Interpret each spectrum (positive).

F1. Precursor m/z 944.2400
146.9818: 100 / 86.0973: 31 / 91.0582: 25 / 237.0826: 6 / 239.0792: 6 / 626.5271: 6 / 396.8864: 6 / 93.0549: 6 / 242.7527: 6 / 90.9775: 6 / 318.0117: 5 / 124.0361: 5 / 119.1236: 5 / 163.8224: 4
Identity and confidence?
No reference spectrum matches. No formula scored well. Eluted at 6.3 min.

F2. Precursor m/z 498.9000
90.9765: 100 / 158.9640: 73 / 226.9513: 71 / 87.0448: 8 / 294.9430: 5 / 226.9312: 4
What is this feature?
Probably not a sample metabolite as such: salt cluster ion, C7H3O10F6Na6+. Eluted at 6.0 min.

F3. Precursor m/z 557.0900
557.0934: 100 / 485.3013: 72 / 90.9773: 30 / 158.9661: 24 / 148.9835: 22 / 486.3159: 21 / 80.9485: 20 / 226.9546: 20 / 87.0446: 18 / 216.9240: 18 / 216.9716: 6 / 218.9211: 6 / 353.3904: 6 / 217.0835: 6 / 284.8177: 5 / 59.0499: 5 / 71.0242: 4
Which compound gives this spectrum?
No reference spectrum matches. No formula scored well. Eluted at 6.3 min.

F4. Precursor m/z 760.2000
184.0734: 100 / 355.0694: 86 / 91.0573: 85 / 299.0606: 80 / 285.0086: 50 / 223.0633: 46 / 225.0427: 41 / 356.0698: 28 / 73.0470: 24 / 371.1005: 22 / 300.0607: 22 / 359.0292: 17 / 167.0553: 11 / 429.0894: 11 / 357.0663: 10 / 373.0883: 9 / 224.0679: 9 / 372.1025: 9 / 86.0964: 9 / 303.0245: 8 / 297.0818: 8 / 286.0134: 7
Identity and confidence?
Likely siloxane background ion. Eluted at 6.4 min.

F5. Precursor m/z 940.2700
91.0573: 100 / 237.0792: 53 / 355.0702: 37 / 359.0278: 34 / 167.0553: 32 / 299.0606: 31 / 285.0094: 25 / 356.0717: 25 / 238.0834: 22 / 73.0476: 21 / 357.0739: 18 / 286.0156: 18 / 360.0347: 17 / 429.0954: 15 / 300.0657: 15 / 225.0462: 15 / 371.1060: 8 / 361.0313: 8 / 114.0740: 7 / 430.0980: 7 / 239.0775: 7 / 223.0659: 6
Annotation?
Likely siloxane background ion. Eluted at 6.2 min.

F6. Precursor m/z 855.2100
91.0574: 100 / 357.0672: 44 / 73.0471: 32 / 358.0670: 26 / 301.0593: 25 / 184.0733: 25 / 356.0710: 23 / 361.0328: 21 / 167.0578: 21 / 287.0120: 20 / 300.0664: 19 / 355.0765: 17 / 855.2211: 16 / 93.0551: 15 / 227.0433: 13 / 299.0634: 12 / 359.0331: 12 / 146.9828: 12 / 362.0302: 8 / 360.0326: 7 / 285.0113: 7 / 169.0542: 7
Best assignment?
Tentative composition C42H40NaO18+. Eluted at 6.0 min.

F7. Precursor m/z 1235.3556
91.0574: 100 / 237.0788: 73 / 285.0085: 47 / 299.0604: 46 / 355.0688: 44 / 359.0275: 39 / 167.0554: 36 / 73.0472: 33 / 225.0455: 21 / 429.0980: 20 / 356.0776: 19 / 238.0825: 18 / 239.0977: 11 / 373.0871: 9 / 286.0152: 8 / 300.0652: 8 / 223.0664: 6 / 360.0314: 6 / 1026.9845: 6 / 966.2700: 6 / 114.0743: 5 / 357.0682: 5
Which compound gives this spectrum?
Likely siloxane background ion. Eluted at 6.2 min.

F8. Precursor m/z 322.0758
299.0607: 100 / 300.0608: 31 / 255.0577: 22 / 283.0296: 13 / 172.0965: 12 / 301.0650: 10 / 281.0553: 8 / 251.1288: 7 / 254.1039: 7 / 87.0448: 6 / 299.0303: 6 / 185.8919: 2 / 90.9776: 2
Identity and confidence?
Likely siloxane background ion. Eluted at 6.2 min.

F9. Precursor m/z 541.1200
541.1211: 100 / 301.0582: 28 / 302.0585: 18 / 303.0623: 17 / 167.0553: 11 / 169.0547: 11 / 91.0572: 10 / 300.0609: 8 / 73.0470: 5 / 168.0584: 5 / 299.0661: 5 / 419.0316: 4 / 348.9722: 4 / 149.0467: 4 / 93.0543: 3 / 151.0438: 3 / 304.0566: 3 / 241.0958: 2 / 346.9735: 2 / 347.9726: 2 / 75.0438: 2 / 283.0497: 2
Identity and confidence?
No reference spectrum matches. No formula scored well. Eluted at 6.3 min.

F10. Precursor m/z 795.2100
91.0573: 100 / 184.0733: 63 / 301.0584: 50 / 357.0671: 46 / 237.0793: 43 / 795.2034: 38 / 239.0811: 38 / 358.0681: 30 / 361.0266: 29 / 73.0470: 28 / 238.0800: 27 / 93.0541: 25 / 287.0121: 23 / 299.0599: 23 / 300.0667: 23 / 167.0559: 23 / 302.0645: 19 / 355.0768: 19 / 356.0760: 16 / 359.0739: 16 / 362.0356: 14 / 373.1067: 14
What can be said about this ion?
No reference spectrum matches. No formula scored well. Eluted at 6.4 min.

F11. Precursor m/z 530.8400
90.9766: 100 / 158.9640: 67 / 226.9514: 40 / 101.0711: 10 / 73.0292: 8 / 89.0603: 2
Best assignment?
Probably not a sample metabolite as such: salt cluster ion, C5H9O12Cl2Na7K+. Eluted at 6.3 min.

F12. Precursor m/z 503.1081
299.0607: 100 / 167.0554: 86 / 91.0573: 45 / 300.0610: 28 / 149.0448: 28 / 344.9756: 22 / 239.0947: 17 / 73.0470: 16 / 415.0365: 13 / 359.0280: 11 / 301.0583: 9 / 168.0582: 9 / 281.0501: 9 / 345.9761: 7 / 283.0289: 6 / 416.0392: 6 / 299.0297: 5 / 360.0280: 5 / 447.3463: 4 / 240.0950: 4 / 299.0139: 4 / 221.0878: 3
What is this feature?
Likely siloxane background ion. Eluted at 6.3 min.

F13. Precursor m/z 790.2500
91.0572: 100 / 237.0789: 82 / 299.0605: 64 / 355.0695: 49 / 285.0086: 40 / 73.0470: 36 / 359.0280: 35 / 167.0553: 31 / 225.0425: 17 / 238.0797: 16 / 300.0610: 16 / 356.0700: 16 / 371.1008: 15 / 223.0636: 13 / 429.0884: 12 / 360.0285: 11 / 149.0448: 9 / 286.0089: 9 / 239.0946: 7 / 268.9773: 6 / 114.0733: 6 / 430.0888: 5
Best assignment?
Likely siloxane background ion. Eluted at 6.4 min.

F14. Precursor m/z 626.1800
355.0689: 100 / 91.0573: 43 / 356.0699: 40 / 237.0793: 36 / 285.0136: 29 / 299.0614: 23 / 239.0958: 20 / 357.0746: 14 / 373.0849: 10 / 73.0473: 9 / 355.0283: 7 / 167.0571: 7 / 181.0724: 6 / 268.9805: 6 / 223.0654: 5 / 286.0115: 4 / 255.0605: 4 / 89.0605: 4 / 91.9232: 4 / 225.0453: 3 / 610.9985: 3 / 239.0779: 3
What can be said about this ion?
Likely siloxane background ion. Eluted at 6.3 min.

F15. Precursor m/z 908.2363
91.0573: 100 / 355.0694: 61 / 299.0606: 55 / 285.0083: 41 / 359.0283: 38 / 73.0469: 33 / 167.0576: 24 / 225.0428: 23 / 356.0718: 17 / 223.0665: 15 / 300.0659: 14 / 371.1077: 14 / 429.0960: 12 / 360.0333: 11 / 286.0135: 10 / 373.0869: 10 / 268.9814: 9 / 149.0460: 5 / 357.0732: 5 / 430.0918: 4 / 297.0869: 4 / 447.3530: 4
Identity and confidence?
Likely siloxane background ion. Eluted at 6.3 min.

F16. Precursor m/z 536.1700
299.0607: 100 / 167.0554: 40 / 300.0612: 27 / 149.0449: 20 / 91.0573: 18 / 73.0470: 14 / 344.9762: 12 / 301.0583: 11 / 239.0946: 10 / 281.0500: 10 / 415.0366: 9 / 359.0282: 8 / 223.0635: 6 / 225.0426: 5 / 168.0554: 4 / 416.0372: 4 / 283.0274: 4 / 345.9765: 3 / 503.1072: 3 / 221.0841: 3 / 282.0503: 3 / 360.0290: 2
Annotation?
Likely siloxane background ion. Eluted at 6.3 min.

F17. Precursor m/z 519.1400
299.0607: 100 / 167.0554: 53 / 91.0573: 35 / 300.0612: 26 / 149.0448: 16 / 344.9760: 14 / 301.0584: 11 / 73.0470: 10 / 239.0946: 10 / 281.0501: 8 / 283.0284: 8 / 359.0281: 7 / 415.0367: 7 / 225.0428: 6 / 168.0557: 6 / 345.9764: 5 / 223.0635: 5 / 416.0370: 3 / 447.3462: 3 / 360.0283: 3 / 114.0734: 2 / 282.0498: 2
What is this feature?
Likely siloxane background ion. Eluted at 6.3 min.

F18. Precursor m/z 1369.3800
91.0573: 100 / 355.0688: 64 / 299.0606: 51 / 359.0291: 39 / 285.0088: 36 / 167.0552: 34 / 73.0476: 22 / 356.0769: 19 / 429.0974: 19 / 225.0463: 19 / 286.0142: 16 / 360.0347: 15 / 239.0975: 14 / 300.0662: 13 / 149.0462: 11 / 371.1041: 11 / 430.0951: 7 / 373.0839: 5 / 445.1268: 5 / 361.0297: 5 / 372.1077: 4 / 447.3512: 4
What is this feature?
Likely siloxane background ion. Eluted at 6.0 min.

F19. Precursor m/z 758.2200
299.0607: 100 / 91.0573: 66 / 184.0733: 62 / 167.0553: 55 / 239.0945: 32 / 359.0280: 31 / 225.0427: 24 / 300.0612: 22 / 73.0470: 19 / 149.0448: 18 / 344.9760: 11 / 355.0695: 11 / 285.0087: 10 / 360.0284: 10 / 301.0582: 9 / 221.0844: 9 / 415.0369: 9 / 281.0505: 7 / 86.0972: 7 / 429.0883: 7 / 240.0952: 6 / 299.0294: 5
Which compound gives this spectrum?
Likely siloxane background ion. Eluted at 6.0 min.

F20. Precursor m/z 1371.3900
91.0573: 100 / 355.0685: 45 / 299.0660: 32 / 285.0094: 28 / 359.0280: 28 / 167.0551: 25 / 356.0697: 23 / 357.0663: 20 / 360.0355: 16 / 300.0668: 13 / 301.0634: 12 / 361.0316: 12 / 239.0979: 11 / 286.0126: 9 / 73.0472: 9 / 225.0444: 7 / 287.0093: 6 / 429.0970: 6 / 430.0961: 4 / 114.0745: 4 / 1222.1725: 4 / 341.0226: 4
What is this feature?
Likely siloxane background ion. Eluted at 6.2 min.

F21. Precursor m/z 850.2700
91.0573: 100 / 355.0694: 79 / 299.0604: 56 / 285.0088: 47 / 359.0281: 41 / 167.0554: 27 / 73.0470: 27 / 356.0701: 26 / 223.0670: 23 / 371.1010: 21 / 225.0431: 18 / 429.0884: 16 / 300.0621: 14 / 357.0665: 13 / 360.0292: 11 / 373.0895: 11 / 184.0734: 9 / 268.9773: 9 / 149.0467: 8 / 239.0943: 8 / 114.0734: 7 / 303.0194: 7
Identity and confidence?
Likely siloxane background ion. Eluted at 6.3 min.

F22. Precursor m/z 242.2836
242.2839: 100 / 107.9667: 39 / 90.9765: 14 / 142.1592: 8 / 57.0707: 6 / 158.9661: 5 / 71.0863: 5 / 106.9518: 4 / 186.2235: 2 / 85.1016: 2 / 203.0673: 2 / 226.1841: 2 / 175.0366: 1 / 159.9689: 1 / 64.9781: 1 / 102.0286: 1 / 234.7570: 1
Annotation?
Composition C16H36N+; not identified further. Eluted at 6.3 min.

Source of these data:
Instrument: Q Exactive
Preparation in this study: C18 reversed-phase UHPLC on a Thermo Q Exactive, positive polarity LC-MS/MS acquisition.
Method: C18 RP-UHPLC, positive mode, Q Exactive
Run type: pooled QC
Project: ONR HumanStudy
Accession: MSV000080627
